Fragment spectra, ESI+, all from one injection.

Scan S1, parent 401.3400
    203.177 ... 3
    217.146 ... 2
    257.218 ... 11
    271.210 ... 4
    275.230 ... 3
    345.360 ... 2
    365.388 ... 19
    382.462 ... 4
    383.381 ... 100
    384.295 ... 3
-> Ion formula C27H45O2+; adduct and structure open. This scan alone may not settle the call. Some main peaks are unassigned, so the spectrum may be mixed. Retention time: 32.6 min.

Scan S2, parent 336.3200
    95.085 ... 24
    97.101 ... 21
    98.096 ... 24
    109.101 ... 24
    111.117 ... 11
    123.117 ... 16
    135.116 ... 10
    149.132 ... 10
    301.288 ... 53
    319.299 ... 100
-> By mass alone: 135.116 C10H15+, 123.117 C9H15+, 111.117 C8H15+, 109.101 C8H13+, 98.096 C6H12N+, 97.101 C7H13+, 95.085 C7H11+. Retention time: 33.7 min.

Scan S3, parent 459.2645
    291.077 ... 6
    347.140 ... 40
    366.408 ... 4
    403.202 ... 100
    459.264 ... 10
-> Ion formula probably C27H40O4P+. Estimated probability 0.54. Retention time: 33.3 min.
Annotated peaks: 459.264 C27H40O4P+ precursor; 403.202 C23H32O4P+; 347.140 C19H24O4P+; 291.077 C15H16O4P+

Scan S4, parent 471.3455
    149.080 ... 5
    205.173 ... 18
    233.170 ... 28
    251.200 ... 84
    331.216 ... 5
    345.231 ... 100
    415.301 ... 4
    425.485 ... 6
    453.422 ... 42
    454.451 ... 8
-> Ion formula probably C30H47O4+. Some main peaks are unassigned, so the spectrum may be mixed. Retention time: 32.5 min.

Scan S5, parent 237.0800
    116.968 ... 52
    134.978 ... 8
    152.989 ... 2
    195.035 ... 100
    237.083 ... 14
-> Likely calcium adduct ion: CaC8H21O3S+. Estimated probability 0.93. Retention time: 33.2 min.

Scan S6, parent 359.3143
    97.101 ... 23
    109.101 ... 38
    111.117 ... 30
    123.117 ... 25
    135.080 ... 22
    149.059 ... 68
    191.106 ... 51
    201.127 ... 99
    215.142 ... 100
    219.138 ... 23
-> Ion formula C21H43O4+; adduct and structure open. Retention time: 32.5 min.

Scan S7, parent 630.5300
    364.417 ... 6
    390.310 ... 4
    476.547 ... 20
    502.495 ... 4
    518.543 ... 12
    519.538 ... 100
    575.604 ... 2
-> Likely inorganic or metal-containing ion. This scan alone may not settle the call. Estimated probability 0.58. Retention time: 33.1 min.

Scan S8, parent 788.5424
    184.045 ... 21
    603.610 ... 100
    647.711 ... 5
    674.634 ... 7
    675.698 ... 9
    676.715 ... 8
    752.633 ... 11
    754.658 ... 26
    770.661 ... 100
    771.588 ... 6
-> Ion formula probably C42H79NO10P+. This scan alone may not settle the call. Retention time: 33.9 min.

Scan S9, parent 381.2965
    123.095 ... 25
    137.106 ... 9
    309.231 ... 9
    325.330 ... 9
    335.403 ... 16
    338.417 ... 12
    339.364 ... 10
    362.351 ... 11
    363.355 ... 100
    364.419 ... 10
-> Ion formula probably C21H42NaO4+. This scan alone may not settle the call. Some main peaks are unassigned, so the spectrum may be mixed. Retention time: 32.4 min.

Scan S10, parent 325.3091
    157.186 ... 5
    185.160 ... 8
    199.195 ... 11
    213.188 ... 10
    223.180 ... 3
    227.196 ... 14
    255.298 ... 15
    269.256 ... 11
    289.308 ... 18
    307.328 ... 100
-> Ion formula C21H41O2+; adduct and structure open. This scan alone may not settle the call. Some main peaks are unassigned, so the spectrum may be mixed. Retention time: 32.3 min.

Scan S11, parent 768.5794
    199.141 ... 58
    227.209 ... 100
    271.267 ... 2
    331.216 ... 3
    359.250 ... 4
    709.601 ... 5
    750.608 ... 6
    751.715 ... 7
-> Ion formula probably C40H82NO12+. This scan alone may not settle the call. Some main peaks are unassigned, so the spectrum may be mixed. Retention time: 32.2 min.

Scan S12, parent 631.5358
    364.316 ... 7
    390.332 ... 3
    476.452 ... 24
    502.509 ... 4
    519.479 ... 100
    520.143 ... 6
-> Likely inorganic or metal-containing ion. This scan alone may not settle the call. Estimated probability 0.78. Retention time: 32.9 min.

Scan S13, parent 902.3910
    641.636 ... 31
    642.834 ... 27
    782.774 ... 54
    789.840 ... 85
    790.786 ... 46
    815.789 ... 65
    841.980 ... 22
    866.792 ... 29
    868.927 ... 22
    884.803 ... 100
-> Ion formula probably C53H62NO8P2+. Another ion of the same compound would help confirm this. Some main peaks are unassigned, so the spectrum may be mixed. Retention time: 32.4 min.

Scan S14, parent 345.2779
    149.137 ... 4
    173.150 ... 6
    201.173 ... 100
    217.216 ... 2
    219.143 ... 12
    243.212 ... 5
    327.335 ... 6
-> Ion formula C23H37O2+; adduct and structure open. This scan alone may not settle the call. Some main peaks are unassigned, so the spectrum may be mixed. Retention time: 32.0 min.

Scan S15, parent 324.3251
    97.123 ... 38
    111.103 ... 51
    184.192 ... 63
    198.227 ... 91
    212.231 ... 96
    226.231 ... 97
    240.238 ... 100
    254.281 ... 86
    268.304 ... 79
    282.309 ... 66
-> Ion formula C21H42NO+; adduct and structure open. This scan alone may not settle the call. Some main peaks are unassigned, so the spectrum may be mixed. Retention time: 32.9 min.

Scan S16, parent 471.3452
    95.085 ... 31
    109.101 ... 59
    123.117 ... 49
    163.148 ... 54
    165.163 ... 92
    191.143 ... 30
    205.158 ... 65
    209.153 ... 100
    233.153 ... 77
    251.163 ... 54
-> Ion C30H47O4+, likely [M+H]+ of C30H46O4; structure open. Estimated probability 0.81. Retention time: 33.4 min.
Annotated peaks: 251.163 C15H23O3+; 233.153 C15H21O2+; 209.153 C13H21O2+; 205.158 C14H21O+; 191.143 C13H19O+; 165.163 C12H21+; 163.148 C12H19+; 123.117 C9H15+; 109.101 C8H13+; 95.085 C7H11+

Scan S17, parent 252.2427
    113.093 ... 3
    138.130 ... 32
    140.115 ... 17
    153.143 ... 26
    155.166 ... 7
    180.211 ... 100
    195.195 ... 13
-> Ion formula probably C15H30N3+. This scan alone may not settle the call. Some main peaks are unassigned, so the spectrum may be mixed. Retention time: 32.1 min.

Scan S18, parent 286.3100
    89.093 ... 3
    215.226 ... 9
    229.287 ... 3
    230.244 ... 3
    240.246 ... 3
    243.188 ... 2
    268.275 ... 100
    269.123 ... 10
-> Ion formula probably C18H40NO+. This scan alone may not settle the call. Estimated probability 0.64. Retention time: 33.0 min.

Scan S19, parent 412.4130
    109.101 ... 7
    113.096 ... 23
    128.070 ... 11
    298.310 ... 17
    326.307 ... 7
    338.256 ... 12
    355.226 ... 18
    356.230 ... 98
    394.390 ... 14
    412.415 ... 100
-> Ion formula probably C26H54NO2+. Retention time: 32.5 min.

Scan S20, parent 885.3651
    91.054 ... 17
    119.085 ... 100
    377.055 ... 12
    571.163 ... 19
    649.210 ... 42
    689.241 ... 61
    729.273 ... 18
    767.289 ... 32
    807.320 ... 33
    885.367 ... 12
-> Tentatively CC(C)(c1ccccc1)c1ccc(OP2(=O)OCC3(CO2)COP(=O)(Oc2ccc(C(C)(C)c4ccccc4)cc2C(C)(C)c2ccccc2)OC3)c(C(C)(C)c2ccccc2)c1 (C53H58O8P2, [M+H]+). Estimated probability 0.70. Retention time: 32.3 min.
Annotated peaks: 885.367 C53H59O8P2+ precursor; 807.320 C47H53O8P2+; 729.273 C41H47O8P2+; 119.085 C9H11+; 91.054 C7H7+
Possible structures for C53H58O8P2 [M+H]+ (probability): CC(C)(c1ccccc1)c1ccc(OP2(=O)OCC3(CO2)COP(=O)(Oc2ccc(C(C)(C)c4ccccc4)cc2C(C)(C)c2ccccc2)OC3)c(C(C)(C)c2ccccc2)c1 0.70; something else 0.30

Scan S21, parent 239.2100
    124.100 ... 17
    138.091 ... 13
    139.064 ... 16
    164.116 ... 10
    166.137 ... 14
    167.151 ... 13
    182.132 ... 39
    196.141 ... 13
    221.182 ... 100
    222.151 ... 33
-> Ion formula probably C14H27N2O+. This scan alone may not settle the call. Some main peaks are unassigned, so the spectrum may be mixed. Retention time: 32.5 min.

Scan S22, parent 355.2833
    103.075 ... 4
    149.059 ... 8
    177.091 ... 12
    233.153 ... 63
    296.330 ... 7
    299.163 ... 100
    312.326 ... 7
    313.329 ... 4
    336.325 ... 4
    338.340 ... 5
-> Ion formula probably C21H39O4+. This scan alone may not settle the call. Retention time: 33.0 min.

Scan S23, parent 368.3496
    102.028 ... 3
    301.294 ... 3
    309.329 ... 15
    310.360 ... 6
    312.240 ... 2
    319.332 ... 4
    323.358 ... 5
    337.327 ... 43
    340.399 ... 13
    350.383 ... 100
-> Ion formula probably C23H46NO2+. Some main peaks are unassigned, so the spectrum may be mixed. Retention time: 33.8 min.

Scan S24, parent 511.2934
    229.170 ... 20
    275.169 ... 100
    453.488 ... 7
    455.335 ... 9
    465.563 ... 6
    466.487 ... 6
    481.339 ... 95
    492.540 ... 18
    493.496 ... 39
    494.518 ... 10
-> Ion formula probably C29H45NaO4P+. Another ion of the same compound would help confirm this. Retention time: 33.2 min.

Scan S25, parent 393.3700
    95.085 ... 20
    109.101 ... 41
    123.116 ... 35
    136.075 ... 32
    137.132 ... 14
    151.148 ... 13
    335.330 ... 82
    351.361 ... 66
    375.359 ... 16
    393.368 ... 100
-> Neutral losses: H2O to 375.359, C2H2O to 351.361. Candidate ion formulas, none certain: C26H49O2+ (78% of fragment height). Assuming C26H49O2+: assigned ions: 351.361 C24H47O+, 335.330 C23H43O+, 151.148 C11H19+, 137.132 C10H17+, 123.116 C9H15+, 109.101 C8H13+, 95.085 C7H11+. Retention time: 33.9 min.

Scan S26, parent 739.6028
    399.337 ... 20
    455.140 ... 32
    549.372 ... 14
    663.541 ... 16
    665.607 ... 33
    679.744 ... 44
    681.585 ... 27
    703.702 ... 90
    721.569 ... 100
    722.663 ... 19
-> Ion formula probably C42H84NaO8+. Another ion of the same compound would help confirm this. Some main peaks are unassigned, so the spectrum may be mixed. Retention time: 32.6 min.

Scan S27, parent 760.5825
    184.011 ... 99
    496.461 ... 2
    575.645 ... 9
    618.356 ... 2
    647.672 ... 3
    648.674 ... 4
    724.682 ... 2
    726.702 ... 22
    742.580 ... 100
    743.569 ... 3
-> Ion formula probably C42H83NO8P+. This scan alone may not settle the call. Some main peaks are unassigned, so the spectrum may be mixed. Retention time: 33.0 min.

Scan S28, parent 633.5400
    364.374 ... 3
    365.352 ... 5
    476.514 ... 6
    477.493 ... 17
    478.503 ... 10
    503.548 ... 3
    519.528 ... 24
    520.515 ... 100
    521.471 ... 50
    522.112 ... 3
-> Likely inorganic or metal-containing ion. Estimated probability 0.80. Retention time: 33.0 min.

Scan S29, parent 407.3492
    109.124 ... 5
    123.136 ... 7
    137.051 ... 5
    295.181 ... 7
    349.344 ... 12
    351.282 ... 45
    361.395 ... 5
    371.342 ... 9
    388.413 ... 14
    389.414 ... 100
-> Ion formula probably C24H48NaO3+. This scan alone may not settle the call. Some main peaks are unassigned, so the spectrum may be mixed. Retention time: 33.9 min.

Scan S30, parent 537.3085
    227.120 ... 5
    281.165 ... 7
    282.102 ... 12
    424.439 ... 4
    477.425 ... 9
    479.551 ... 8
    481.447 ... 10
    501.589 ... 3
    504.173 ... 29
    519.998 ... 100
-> Likely siloxane background ion. This scan alone may not settle the call. Estimated probability 0.91. Retention time: 33.6 min.

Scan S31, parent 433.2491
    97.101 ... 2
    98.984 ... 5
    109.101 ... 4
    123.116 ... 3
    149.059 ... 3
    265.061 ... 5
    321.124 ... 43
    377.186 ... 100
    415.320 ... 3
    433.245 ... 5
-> Ion C25H38O4P+, likely [M+H]+ of C25H37O4P; structure open. Estimated probability 0.85. Retention time: 33.2 min.
Annotated peaks: 433.245 C25H38O4P+ precursor; 377.186 C21H30O4P+; 321.124 C17H22O4P+; 265.061 C13H14O4P+; 98.984 H4O4P+

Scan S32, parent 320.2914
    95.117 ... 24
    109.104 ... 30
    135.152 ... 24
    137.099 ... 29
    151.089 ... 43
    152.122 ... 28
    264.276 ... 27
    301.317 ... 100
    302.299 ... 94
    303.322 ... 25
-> Ion formula probably C21H38NO+. This scan alone may not settle the call. Some main peaks are unassigned, so the spectrum may be mixed. Retention time: 32.4 min.

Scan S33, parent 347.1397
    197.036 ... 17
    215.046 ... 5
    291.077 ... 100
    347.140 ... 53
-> Neutral losses: C4H8 to 291.077. Candidate ion formulas, none certain: C19H24O4P+ (100% of fragment height); C20H24ClO3+ (100% of fragment height). Top candidate: [M+H]+ of C19H23O4P. Assuming C19H24O4P+: main product ions: 291.077 C15H16O4P+, 215.046 C9H12O4P+, 197.036 C9H10O3P+. Retention time: 33.6 min.

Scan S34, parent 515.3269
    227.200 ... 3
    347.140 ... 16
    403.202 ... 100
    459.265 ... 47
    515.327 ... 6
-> Ion C31H48O4P+, likely [M+H]+ of C31H47O4P; structure open. Estimated probability 0.85. Retention time: 33.3 min.
Annotated peaks: 515.327 C31H48O4P+ precursor; 459.265 C27H40O4P+; 403.202 C23H32O4P+; 347.140 C19H24O4P+

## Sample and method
Organism or sample type: Homo sapiens
Acquired on: LTQ Orbitrap Velos
Study design: Lipidomics of primary human airway epithelial cells infected with icMERS-CoV or mock-infected, sampled over a 0-48 h time course. The study asks how the host lipid profile changes during coronavirus infection.
Sample metadata: time: 0 h; treatment: mock infection; method: lipidomics LC-MS/MS positive mode, HSS T3 column, LTQ Orbitrap Velos; material: primary human airway epithelial cells
Title: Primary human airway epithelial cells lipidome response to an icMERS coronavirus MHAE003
